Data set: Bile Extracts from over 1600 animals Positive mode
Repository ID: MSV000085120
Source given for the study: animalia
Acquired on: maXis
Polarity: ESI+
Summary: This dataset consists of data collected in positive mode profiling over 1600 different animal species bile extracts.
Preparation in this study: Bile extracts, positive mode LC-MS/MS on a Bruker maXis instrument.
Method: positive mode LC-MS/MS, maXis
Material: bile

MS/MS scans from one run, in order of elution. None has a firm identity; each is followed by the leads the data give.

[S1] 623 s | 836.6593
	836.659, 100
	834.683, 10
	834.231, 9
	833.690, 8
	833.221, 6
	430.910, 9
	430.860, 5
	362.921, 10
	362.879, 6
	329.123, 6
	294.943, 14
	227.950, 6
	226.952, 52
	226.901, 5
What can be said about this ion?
Ion formula probably C49H91NO7P+. A better scan would help confirm this.

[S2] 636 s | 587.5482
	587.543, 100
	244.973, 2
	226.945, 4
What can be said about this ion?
Likely inorganic or metal-containing ion. A better scan would help confirm this. Confidence 0.78.

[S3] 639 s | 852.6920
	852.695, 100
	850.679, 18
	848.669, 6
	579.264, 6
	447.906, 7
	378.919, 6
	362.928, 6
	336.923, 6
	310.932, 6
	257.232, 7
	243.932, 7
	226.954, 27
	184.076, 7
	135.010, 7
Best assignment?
Ion formula probably C47H96N3NaO6P+. Another ion of the same compound would help confirm this.

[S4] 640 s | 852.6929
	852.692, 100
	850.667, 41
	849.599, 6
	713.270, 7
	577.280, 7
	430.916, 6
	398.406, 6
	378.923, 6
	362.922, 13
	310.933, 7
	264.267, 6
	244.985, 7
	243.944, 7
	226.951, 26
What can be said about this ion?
Ion formula probably C47H96N3NaO6P+. Another ion of the same compound would help confirm this.

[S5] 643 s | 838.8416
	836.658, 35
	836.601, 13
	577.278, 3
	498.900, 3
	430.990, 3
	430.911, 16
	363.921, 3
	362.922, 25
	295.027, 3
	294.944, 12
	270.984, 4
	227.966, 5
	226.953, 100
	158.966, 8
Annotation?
Reads as salt cluster ion (C12H8O20F6Na11+). Confidence 0.89.

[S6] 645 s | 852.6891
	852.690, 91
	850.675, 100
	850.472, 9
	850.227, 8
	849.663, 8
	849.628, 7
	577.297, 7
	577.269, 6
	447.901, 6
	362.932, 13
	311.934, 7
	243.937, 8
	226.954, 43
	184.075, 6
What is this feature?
Ion formula probably C47H96N3NaO6P+. Another ion of the same compound would help confirm this.

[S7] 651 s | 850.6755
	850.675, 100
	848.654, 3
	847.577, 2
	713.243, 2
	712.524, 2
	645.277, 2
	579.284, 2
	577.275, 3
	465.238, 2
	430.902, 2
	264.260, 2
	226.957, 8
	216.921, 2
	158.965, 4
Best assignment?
Ion formula probably C48H93NNaO9+. Another ion of the same compound would help confirm this.

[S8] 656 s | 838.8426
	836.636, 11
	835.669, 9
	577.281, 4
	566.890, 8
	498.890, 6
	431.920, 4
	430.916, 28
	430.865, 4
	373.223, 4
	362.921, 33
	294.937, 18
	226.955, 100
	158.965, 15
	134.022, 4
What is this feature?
Reads as salt cluster ion (C12H8O20F6Na11+). Confidence 0.89.

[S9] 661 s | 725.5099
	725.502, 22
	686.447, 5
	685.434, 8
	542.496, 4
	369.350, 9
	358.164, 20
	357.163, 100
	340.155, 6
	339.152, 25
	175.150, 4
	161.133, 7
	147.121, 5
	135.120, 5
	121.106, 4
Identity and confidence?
Ion formula probably C41H74O8P+. Another ion of the same compound would help confirm this.

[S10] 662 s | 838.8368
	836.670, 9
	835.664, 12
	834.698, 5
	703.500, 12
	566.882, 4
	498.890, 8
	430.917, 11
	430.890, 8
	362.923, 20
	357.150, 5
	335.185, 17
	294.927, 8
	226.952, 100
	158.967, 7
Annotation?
Reads as salt cluster ion (C9H8O17F12P2Na7+). A better scan would help confirm this. Confidence 0.73.

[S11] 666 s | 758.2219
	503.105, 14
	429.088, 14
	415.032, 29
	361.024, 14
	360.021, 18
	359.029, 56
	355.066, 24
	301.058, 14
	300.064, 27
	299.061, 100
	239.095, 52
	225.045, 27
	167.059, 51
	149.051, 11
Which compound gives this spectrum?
Likely siloxane background ion. Confidence 0.95.

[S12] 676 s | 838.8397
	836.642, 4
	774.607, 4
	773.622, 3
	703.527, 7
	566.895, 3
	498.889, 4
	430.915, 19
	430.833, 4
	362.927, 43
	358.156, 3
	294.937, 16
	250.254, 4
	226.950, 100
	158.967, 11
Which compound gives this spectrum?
Reads as salt cluster ion (C12H8O20F6Na11+). Confidence 0.89.

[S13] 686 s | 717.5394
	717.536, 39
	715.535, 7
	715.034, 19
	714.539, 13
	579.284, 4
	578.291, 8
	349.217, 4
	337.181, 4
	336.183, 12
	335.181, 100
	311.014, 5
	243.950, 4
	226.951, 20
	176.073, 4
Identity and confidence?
C45H74NaO5+; most likely C45H74O5 as [M+Na]+. No structure assigned. A better scan would help confirm this. Confidence 0.76.
Possible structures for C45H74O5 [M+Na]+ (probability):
- CCCCCC(O)C=CC1C(O)CC(O)C1CC=CCC(=O)OC1CCC2(C)C(=CCC3C2CCC2(C)C(C(C)CCCC(C)C)CCC32)C1 0.33
- none of these 0.67
Fragment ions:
- 337.181: C22H25O3+
- 349.217: C24H29O2+
- 717.536: precursor

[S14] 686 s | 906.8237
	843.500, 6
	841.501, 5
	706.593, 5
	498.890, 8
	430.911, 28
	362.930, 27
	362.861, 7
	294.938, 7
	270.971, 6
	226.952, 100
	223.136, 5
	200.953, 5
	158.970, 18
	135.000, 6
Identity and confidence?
Reads as salt cluster ion (C13H13O26Na14+). A better scan would help confirm this. Confidence 0.88.

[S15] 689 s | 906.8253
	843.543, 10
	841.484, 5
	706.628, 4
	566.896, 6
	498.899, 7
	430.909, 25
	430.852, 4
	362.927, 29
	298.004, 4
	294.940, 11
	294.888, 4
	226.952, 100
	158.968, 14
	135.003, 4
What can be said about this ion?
Reads as salt cluster ion (C13H13O26Na14+). Confidence 0.90.

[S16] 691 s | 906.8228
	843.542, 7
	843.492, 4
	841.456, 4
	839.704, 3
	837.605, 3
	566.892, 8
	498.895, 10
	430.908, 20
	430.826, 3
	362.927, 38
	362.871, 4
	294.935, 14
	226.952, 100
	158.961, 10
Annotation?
Reads as salt cluster ion (C13H13O26Na14+). Confidence 0.90.

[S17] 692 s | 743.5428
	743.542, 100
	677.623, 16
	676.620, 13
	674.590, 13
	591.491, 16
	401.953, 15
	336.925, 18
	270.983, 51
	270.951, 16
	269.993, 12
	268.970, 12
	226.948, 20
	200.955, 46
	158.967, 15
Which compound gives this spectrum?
Ion formula probably C41H77NO8P+. What was isolated is the M+1 isotope of that ion.

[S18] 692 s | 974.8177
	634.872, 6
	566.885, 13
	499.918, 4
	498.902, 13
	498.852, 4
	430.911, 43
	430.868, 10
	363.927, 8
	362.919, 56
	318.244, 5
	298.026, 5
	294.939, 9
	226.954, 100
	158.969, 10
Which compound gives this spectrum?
Reads as salt cluster ion (C14H14O28Na15+). Confidence 0.65.

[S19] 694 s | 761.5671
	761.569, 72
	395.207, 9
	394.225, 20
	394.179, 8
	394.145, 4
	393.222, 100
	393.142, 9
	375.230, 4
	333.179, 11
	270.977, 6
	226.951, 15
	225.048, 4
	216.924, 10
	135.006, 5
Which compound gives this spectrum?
Ion formula probably C47H78NaO6+.

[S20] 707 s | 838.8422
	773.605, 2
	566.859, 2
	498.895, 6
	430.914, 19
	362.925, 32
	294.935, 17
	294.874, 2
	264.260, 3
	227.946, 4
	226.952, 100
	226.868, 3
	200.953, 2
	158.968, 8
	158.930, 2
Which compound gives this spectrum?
Reads as salt cluster ion (C12H8O20F6Na11+). Confidence 0.89.

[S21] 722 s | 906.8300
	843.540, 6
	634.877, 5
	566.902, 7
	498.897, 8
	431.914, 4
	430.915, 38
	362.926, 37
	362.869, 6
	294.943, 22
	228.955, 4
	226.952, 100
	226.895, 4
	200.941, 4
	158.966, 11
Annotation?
Reads as salt cluster ion (C13H13O26Na14+). Confidence 0.90.

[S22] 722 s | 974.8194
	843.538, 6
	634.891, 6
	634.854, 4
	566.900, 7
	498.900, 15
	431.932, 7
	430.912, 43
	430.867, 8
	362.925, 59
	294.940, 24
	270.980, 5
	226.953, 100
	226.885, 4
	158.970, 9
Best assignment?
Ion formula probably C63H108NO6+. A better scan would help confirm this. Much of the strong signal is not assigned to this ion.

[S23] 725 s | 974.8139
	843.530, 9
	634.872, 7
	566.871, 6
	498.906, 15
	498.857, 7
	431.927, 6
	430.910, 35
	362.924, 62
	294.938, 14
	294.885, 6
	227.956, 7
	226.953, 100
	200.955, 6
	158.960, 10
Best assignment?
Reads as salt cluster ion (C14H14O28Na15+). Confidence 0.65.
